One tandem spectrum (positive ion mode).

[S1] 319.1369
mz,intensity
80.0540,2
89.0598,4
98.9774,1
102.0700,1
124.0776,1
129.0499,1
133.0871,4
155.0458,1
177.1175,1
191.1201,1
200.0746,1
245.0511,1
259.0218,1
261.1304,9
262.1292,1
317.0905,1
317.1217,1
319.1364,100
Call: Best ion formula, uncertain: C12H24NaO8+. Retention 48 s.

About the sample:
Species: Homo sapiens
MS platform: maXis
Sample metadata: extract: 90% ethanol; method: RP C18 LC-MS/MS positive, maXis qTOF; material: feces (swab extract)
Dataset: AMG 500 antibiotics 09222016
Tags: Fecal, American Gut, antibiotic
Repository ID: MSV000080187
